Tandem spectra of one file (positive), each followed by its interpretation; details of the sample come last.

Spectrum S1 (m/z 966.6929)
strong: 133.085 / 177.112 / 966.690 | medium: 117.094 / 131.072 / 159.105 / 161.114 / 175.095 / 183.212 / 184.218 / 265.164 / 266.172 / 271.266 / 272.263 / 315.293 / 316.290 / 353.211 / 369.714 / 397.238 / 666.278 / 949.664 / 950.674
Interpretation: Losses from the precursor: NH3 to 949.664. Elutes at 7.3 min.

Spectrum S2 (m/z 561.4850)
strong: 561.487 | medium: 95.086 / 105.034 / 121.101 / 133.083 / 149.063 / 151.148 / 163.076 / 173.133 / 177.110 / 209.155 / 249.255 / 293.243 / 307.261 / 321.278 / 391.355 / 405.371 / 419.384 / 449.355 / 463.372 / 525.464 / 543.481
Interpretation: Tentative composition C36H65O4+. Elutes at 7.2 min.

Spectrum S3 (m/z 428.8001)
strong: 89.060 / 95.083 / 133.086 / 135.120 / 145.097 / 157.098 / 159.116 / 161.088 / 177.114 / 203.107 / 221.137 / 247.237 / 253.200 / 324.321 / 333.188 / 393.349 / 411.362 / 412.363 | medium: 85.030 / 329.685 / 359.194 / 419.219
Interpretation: Small ions: 159.116 C12H15+, 145.097 C6H13N2O2+, 89.060 C4H9O2+. Commonly read as 89.060 (polyethylene glycol unit), though other structures fit. Elutes at 7.4 min.

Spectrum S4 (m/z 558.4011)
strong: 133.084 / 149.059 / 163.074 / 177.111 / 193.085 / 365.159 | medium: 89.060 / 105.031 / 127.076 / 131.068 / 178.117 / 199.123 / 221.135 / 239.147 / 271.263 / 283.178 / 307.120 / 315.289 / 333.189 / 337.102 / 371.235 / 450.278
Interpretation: Small ions: 127.076 C7H11O2+, 89.060 C4H9O2+. Elutes at 7.3 min.

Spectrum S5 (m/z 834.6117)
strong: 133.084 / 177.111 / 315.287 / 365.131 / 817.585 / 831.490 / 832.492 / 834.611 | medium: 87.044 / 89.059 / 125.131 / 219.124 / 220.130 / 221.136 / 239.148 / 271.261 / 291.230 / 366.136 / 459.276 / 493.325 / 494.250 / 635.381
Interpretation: Tentative composition C41H88NO15+. This scan alone may not settle the call. Elutes at 7.2 min.

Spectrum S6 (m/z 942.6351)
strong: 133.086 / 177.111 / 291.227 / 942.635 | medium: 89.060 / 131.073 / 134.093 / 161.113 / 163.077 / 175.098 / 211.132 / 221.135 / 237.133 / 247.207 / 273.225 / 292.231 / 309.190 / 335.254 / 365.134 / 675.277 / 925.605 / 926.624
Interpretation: Small ions: 133.086 C6H13O3+, 89.060 C4H9O2+. Commonly read as 133.086 (polyethylene glycol unit), 89.060 (polyethylene glycol unit), though other structures fit. Elutes at 7.2 min.

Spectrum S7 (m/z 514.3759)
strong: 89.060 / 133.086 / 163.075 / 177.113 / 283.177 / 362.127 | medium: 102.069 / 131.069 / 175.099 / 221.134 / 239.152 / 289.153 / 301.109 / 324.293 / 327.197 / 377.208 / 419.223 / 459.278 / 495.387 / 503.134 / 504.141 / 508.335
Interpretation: Small ions: 133.086 C6H13O3+, 89.060 C4H9O2+. Commonly read as 133.086 (polyethylene glycol unit), 89.060 (polyethylene glycol unit), though other structures fit. Elutes at 7.3 min.

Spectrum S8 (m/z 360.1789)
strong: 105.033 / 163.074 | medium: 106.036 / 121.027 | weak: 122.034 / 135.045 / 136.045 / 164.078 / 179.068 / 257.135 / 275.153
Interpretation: [M+NH4]+ of C20H22O5; probably Di(propylene glycol) dibenzoate, CC(COCC(C)OC(=O)c1ccccc1)OC(=O)c1ccccc1 or a near isomer. Likely class: Benzene and substituted derivatives. (p = 0.80). Elutes at 7.3 min.
Structure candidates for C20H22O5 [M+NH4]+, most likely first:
Di(propylene glycol) dibenzoate, CC(COCC(C)OC(=O)c1ccccc1)OC(=O)c1ccccc1 39%
2-(2-benzoyloxypropoxy)propyl benzoate, CC(COC(=O)c1ccccc1)OCC(C)OC(=O)c1ccccc1 14%
2-(1-benzoyloxypropan-2-yloxy)propyl benzoate, CC(COC(=O)c1ccccc1)OC(C)COC(=O)c1ccccc1 6%
3-(3-benzoyloxypropoxy)propyl benzoate, O=C(OCCCOCCCOC(=O)c1ccccc1)c1ccccc1 4%
something else 37%
Peaks:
105.033 C7H5O+
121.027 C7H5O2+
163.074 C10H11O2+

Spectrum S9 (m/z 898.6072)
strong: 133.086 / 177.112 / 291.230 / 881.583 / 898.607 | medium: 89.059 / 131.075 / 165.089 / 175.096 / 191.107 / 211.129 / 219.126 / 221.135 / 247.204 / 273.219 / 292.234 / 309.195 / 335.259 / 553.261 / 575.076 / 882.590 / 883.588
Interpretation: Tentative composition C45H88NO16+. This scan alone may not settle the call. (p = 0.74). Elutes at 7.1 min.
Peaks:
89.059 C4H9O2+
133.086 C6H13O3+
175.096 C8H15O4+
177.112 C8H17O4+
273.219 C19H29O+
291.230 C19H31O2+
335.259 C24H33N+•
881.583 C45H85O16+ loss of NH3
898.607 precursor

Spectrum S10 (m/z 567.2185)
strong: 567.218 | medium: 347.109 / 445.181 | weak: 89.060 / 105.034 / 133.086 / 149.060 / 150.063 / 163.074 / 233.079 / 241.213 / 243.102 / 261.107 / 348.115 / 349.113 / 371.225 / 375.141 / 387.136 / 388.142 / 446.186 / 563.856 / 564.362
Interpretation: Likely formula C29H36O10 ([M+Na]+, ion C29H36NaO10+). (p = 0.83). Elutes at 7.3 min.
Peaks:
133.086 C6H13O3+
149.060 C9H9O2+
163.074 C10H11O2+
233.079 C11H14NaO4+
347.109 C16H20NaO7+
445.181 C22H30NaO8+
567.218 precursor

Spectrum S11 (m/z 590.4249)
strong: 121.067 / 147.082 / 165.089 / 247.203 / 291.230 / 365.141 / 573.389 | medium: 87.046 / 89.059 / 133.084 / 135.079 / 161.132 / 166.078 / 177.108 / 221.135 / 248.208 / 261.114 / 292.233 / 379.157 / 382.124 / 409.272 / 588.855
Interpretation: The ion is C31H60NO9+. This scan alone may not settle the call. Elutes at 7.4 min.

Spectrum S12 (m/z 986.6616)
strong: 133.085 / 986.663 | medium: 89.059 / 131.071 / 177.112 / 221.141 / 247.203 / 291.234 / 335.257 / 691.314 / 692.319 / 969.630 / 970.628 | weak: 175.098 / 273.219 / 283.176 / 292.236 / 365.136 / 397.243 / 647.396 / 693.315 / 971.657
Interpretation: Tentative composition C49H96NO18+. (p = 0.55). Elutes at 7.1 min.
Peaks:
89.059 C4H9O2+
131.071 C6H11O3+
133.085 C6H13O3+
175.098 C11H13NO+•
177.112 C8H17O4+
221.141 C13H19NO2+•
283.176 C15H25NO4+•
335.257 C21H35O3+
365.136 C22H21O5+
397.243 C18H37O9+
969.630 C49H93O18+ loss of NH3
970.628 C48H92NO18+ loss of CH4
986.663 precursor

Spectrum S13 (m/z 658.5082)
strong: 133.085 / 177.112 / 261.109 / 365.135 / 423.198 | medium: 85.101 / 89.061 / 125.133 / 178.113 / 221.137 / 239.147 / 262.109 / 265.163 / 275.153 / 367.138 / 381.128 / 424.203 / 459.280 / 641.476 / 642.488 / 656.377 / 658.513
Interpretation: Likely formula C33H68O11 ([M+NH4]+, ion C33H72NO11+). Elutes at 7.3 min.

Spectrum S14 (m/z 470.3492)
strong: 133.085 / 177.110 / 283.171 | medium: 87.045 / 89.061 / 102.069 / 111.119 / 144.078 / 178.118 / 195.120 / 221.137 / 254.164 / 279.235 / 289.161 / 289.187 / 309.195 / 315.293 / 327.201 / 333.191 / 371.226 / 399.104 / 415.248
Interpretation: Small ions: 87.045 C4H7O2+. Elutes at 7.3 min.

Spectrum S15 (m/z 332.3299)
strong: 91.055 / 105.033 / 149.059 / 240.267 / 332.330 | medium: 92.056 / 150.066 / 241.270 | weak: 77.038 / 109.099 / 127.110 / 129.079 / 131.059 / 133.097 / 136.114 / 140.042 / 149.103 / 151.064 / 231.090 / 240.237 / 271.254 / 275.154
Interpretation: [M]+ of C23H42N; probably Benzyl-dimethyl-tetradecylammonium, CCCCCCCCCCCCCC[N+](C)(C)Cc1ccccc1 or a near isomer. This scan alone may not settle the call. (p = 0.85). Elutes at 7.4 min.
Structure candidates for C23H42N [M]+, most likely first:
Benzyl-dimethyl-tetradecylammonium, CCCCCCCCCCCCCC[N+](C)(C)Cc1ccccc1 85%
something else 15%
Peaks:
91.055 C7H7+
240.267 C16H34N+ loss of C7H8
332.330 precursor

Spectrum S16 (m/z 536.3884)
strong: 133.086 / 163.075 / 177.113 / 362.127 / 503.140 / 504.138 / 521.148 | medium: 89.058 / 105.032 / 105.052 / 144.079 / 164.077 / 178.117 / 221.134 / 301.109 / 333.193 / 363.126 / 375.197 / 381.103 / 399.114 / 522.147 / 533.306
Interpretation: No confident match or formula. Elutes at 7.2 min.

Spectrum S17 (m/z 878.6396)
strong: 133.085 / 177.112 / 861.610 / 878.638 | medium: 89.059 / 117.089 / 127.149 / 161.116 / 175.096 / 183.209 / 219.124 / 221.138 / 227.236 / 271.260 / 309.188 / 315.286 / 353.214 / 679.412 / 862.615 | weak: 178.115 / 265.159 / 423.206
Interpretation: Likely formula C43H88O16 ([M+NH4]+, ion C43H92NO16+). (p = 0.70). Elutes at 7.4 min.
Structure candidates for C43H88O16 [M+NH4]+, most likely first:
CCCCCCCCCCCCCOCCOCCOCCOCCOCCOCCOCCOCCOCCOCCOCCOCCOCCOCCOCCO 42%
CC(C)CCCCCCCCCCOCCOCCOCCOCCOCCOCCOCCOCCOCCOCCOCCOCCOCCOCCOCCO 7%
something else 51%
Peaks:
89.059 C4H9O2+
133.085 C6H13O3+
161.116 C8H17O3+
175.096 C8H15O4+
177.112 C8H17O4+
221.138 C10H21O5+
227.236 C15H31O+
265.159 C19H21O+
353.214 C16H33O8+
679.412 C30H63O16+
861.610 C43H89O16+ loss of NH3
878.638 precursor

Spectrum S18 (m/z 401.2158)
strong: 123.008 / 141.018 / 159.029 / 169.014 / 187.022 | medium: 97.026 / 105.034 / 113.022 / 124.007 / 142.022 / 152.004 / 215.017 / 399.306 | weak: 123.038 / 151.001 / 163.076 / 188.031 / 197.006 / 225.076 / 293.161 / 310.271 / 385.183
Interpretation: Likely formula C20H32O8 ([M+H]+, ion C20H33O8+). Likely class: Carboxylic acids and derivatives. (p = 0.89). Elutes at 7.4 min.
Peaks:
113.022 C5H5O3+
141.018 C6H5O4+
159.029 C6H7O5+
163.076 C10H11O2+
169.014 C7H5O5+
215.017 C8H7O7+
225.076 C11H13O5+
385.183 C19H29O8+ loss of CH4

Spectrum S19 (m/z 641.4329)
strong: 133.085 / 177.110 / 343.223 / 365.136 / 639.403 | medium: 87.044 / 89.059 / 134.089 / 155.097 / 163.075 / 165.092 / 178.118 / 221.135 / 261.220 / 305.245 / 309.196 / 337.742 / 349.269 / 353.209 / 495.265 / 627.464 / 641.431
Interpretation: Small ions: 89.059 C4H9O2+, 87.044 C4H7O2+. Elutes at 7.2 min.

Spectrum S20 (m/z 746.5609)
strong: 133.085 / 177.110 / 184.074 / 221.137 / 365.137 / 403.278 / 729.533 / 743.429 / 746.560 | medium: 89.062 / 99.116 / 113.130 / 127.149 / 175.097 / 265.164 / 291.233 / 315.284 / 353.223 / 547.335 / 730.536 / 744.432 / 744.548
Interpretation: Tentative composition C37H80NO13+. This scan alone may not settle the call. Elutes at 7.3 min.

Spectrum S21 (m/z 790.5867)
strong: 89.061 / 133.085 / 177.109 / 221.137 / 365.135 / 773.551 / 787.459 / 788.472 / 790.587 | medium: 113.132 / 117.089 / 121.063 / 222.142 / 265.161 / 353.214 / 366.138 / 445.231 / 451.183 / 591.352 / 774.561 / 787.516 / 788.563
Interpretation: Tentative composition C39H84NO14+. This scan alone may not settle the call. Elutes at 7.2 min.

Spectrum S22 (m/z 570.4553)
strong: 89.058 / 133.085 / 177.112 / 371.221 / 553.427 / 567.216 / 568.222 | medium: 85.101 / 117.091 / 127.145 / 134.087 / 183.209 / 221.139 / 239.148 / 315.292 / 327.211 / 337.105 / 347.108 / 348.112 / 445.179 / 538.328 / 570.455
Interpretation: Tentative composition C29H64NO9+. This scan alone may not settle the call. Elutes at 7.4 min.

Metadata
Species: Homo sapiens
MS platform: maXis
Study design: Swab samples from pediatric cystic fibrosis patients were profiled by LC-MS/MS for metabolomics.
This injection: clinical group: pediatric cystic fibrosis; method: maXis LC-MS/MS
Title: Pediatric CF samples
